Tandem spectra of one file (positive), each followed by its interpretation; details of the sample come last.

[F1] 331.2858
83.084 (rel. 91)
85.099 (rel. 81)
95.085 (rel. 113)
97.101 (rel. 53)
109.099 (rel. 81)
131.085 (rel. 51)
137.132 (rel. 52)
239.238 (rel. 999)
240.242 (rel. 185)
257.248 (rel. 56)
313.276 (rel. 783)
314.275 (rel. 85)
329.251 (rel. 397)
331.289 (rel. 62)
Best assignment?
Tentatively the lipid MG 16:0 (C19H38O4, [M+H]+). Elutes at 582 s.
Assigned peaks: 95.085 = C7H11+ | 97.101 = C7H13+ | 131.085 = C10H11+ | 137.132 = C10H17+ | 239.238 = C16H31O+ (C3H8O3 lost) | 257.248 = C16H33O2+ (C3H6O2 lost) | 313.276 = C19H37O3+ (H2O lost)

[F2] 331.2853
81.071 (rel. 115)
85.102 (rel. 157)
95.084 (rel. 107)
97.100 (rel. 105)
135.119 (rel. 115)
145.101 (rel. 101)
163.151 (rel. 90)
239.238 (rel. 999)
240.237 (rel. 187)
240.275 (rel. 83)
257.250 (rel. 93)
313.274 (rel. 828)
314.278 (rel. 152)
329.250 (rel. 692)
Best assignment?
Tentatively the lipid MG 16:0 (C19H38O4, [M+H]+). Elutes at 583 s.
Assigned peaks: 81.071 = C6H9+ | 85.102 = C6H13+ | 97.100 = C7H13+ | 145.101 = C11H13+ | 239.238 = C16H31O+ (C3H8O3 lost) | 257.250 = C16H33O2+ (C3H6O2 lost) | 313.274 = C19H37O3+ (H2O lost)

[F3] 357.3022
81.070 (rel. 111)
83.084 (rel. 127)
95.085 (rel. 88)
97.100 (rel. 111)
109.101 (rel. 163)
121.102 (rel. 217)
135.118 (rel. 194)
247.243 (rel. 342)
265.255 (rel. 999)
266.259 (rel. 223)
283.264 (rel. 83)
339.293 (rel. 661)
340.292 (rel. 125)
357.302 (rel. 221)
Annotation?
Composition C21H41O4+; not identified further. Elutes at 584 s.

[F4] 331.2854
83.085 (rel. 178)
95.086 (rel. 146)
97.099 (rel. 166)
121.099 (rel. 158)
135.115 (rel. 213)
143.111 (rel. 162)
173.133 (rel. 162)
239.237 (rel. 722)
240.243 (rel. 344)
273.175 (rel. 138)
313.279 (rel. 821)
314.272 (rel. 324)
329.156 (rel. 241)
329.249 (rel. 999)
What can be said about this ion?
Composition C19H39O4+; not identified further. Much of the strong signal is not assigned to this ion. Elutes at 584 s.

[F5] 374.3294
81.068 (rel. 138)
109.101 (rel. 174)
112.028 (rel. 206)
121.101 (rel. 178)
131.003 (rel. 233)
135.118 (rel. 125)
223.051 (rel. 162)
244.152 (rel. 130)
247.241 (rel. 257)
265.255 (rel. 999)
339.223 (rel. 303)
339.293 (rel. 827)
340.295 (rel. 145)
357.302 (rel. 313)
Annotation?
Composition C21H44NO4+; not identified further. A better scan would help confirm this. Elutes at 585 s.

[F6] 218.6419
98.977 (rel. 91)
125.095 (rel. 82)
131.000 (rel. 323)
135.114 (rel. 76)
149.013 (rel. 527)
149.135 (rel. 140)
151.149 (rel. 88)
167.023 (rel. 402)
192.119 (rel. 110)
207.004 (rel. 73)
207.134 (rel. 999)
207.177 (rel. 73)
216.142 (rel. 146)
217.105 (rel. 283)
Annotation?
Formula: undetermined. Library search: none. Elutes at 586 s.

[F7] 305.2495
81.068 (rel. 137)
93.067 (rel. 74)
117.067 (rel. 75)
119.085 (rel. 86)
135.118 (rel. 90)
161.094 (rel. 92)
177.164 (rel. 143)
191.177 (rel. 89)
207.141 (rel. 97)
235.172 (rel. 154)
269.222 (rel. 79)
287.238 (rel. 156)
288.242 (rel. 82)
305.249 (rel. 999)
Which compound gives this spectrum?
Composition C20H33O2+; not identified further. Elutes at 587 s.

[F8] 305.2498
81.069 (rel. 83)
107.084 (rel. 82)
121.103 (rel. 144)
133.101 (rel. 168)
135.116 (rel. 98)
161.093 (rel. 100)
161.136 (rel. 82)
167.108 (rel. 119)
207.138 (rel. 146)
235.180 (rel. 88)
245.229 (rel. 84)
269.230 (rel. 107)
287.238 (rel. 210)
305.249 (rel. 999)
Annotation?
Composition C20H33O2+; not identified further. A better scan would help confirm this. Elutes at 588 s.

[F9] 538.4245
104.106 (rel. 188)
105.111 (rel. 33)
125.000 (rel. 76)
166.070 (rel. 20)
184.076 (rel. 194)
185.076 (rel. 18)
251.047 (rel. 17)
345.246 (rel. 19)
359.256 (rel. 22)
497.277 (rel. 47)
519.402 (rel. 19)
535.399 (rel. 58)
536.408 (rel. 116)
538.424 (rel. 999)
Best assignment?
Likely formula C28H60NO6P ([M+H]+, ion C28H61NO6P+). Elutes at 589 s.

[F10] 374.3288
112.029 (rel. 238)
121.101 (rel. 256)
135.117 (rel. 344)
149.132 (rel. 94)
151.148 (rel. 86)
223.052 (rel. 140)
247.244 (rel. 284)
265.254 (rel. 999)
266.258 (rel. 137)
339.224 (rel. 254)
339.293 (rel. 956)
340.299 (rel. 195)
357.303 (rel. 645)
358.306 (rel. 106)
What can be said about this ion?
Composition C21H44NO4+; not identified further. A better scan would help confirm this. Elutes at 589 s.

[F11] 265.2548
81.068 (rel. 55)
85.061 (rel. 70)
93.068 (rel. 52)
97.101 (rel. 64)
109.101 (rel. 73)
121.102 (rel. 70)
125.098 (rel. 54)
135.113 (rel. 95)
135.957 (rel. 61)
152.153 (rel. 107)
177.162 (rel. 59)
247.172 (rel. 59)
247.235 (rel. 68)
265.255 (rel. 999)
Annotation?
Composition C18H33O+; not identified further. A better scan would help confirm this. Elutes at 589 s.

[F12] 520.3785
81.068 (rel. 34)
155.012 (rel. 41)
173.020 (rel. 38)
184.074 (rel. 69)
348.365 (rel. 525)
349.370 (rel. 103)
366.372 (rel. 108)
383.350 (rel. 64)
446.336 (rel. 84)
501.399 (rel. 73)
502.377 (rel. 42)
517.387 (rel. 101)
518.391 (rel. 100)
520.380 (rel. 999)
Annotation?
Ion formula probably C27H55NO6P+. Elutes at 589 s.
Assigned peaks: 173.020 = C3H10O6P+ | 184.074 = C5H15NO4P+ | 348.365 = C24H46N+ | 366.372 = C24H48NO+ | 383.350 = C24H47O3+ | 520.380 = precursor

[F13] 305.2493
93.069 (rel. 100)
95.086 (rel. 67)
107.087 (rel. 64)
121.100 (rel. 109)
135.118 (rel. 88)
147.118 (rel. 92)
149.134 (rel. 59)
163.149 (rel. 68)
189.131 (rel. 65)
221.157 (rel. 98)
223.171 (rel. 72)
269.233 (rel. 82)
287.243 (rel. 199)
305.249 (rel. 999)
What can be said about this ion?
Composition C20H33O2+; not identified further. A better scan would help confirm this. Elutes at 590 s.

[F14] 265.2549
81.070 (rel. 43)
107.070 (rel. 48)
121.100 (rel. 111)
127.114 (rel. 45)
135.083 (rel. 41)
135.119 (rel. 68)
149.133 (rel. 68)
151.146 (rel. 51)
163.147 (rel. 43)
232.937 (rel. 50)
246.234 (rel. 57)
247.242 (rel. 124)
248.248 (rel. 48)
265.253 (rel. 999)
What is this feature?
Ion formula probably C18H33O+. Possibly formed in the source. Elutes at 590 s.

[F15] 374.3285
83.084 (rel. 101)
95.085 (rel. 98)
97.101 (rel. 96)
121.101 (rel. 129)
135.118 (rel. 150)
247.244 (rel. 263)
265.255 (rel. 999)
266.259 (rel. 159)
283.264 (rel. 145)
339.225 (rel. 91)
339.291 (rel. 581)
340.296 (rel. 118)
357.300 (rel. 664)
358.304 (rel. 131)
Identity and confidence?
Composition C21H44NO4+; not identified further. Likely class: Glycerolipids. Elutes at 592 s.
Assigned peaks: 83.084 = C6H11+ | 95.085 = C7H11+ | 97.101 = C7H13+ | 121.101 = C9H13+ | 135.118 = C10H15+ | 247.244 = C18H31+ | 283.264 = C18H35O2+ (C3H9NO2 lost) | 339.291 = C21H39O3+ (H2O + NH3 lost) | 357.300 = C21H41O4+ (NH3 lost)

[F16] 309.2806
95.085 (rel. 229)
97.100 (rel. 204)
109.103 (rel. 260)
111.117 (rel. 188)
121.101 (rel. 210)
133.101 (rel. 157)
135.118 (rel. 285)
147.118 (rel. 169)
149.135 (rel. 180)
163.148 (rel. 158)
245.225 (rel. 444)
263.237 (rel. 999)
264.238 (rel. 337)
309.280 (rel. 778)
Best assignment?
Tentatively the lipid FA 18:2 ethyl ester (C20H36O2, [M+H]+). A better scan would help confirm this. Elutes at 592 s.
Assigned peaks: 95.085 = C7H11+ | 111.117 = C8H15+ | 121.101 = C9H13+ | 133.101 = C10H13+ | 163.148 = C12H19+ | 245.225 = C18H29+ (C2H8O2 lost) | 263.237 = C18H31O+ (C2H6O lost) | 309.280 = precursor

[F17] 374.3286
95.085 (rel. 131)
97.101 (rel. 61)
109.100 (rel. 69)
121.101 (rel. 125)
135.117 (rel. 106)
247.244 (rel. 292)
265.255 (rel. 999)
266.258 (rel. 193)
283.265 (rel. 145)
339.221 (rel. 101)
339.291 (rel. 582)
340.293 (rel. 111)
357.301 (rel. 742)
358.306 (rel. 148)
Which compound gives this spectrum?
Composition C21H44NO4+; not identified further. Likely class: Glycerolipids. Elutes at 593 s.
Assigned peaks: 95.085 = C7H11+ | 97.101 = C7H13+ | 109.100 = C8H13+ | 121.101 = C9H13+ | 135.117 = C10H15+ | 247.244 = C18H31+ | 283.265 = C18H35O2+ (C3H9NO2 lost) | 339.291 = C21H39O3+ (H2O + NH3 lost) | 357.301 = C21H41O4+ (NH3 lost)

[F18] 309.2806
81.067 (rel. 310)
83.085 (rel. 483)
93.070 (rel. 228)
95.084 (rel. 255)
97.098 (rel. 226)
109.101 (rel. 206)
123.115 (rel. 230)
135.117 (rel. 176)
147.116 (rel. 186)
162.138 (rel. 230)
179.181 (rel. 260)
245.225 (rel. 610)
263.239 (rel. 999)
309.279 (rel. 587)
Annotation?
Tentatively the lipid FA 18:2 ethyl ester (C20H36O2, [M+H]+). A better scan would help confirm this. Elutes at 593 s.
Assigned peaks: 83.085 = C6H11+ | 93.070 = C7H9+ | 109.101 = C8H13+ | 135.117 = C10H15+ | 147.116 = C11H15+ | 245.225 = C18H29+ (C2H8O2 lost) | 263.239 = C18H31O+ (C2H6O lost) | 309.279 = precursor

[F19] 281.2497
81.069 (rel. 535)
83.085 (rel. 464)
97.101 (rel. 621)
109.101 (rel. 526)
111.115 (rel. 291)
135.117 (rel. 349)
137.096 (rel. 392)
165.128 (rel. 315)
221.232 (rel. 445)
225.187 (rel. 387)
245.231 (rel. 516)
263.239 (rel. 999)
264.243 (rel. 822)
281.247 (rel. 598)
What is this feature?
Tentatively the lipid FA 18:2 (C18H32O2, [M+H]+). Elutes at 593 s.
Assigned peaks: 81.069 = C6H9+ | 83.085 = C6H11+ | 97.101 = C7H13+ | 109.101 = C8H13+ | 135.117 = C10H15+ | 137.096 = C9H13O+ | 165.128 = C11H17O+ | 263.239 = C18H31O+ (H2O lost) | 281.247 = precursor

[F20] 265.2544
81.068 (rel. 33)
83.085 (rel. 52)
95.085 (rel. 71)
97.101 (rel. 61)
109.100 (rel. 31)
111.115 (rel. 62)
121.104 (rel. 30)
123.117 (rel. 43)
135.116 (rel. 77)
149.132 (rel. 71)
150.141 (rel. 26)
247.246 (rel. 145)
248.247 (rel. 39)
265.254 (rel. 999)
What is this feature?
Composition C18H33O+; not identified further. A better scan would help confirm this. Elutes at 595 s.

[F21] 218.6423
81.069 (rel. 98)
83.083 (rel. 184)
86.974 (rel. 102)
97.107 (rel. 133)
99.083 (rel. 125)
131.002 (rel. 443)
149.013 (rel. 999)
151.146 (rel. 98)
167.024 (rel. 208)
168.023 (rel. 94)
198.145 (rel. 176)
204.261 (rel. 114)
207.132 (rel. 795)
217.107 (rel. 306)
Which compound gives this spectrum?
Formula: undetermined. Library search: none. Elutes at 595 s.

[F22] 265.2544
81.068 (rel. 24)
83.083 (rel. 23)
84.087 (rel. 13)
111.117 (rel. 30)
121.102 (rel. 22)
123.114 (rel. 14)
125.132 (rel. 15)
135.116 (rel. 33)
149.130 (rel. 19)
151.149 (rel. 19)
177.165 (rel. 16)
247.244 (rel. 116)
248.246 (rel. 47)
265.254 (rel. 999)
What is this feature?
Composition C18H33O+; not identified further. Elutes at 596 s.

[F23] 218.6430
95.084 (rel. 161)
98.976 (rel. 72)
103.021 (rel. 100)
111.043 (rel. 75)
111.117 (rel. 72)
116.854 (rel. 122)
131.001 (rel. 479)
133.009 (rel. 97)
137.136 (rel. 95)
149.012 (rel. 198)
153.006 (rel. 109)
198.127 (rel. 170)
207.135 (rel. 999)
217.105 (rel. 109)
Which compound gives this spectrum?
Formula: undetermined. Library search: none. Elutes at 596 s.

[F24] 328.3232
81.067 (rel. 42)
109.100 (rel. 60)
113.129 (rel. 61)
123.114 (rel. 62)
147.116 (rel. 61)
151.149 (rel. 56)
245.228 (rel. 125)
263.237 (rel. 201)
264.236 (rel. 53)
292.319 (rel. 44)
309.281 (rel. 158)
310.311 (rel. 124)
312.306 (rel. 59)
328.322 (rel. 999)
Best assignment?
Ion formula probably C20H42NO2+. Elutes at 599 s.

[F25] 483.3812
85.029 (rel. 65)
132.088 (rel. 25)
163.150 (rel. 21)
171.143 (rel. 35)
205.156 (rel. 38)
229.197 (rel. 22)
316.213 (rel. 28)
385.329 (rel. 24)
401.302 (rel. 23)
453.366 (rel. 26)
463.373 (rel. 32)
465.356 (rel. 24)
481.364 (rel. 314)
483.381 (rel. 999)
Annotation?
Composition C30H52NaO3+; not identified further. A better scan would help confirm this. Elutes at 600 s.

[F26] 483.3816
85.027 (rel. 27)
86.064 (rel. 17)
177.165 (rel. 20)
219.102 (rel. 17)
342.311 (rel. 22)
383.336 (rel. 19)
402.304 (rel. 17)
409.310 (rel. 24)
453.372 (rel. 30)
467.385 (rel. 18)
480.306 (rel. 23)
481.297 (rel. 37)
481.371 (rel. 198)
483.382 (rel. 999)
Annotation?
Composition C30H52NaO3+; not identified further. A better scan would help confirm this. Elutes at 601 s.

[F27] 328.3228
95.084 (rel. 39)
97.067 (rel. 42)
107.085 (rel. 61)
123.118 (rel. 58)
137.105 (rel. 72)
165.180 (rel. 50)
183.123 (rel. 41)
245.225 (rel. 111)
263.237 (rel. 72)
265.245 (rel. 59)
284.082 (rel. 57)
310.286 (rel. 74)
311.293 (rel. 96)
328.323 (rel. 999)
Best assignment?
Ion formula probably C20H42NO2+. Elutes at 602 s.

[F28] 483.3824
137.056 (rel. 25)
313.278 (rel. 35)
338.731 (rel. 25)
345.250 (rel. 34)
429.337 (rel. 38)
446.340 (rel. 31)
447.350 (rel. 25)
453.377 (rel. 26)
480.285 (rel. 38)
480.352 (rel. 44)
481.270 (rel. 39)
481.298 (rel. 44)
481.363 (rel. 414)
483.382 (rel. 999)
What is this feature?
Composition C30H52NaO3+; not identified further. A better scan would help confirm this. Elutes at 603 s.

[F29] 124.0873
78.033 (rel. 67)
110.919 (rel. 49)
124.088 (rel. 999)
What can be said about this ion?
Ion formula probably C6H10N3+. A better scan would help confirm this. Elutes at 604 s.

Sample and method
Organism: Mus musculus
Acquired on: maXis
Preparation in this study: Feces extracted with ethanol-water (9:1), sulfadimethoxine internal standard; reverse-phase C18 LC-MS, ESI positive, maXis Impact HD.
Sample metadata: time: 11 months; material: feces; strain: C57Bl/6; genotype: Iga knockout; method: reverse phase C18, ESI positive, maXis Impact HD; extract: ethanol-water (9:1); antibiotics: none; treatment: high-fat diet; health: obese no IgA
Title: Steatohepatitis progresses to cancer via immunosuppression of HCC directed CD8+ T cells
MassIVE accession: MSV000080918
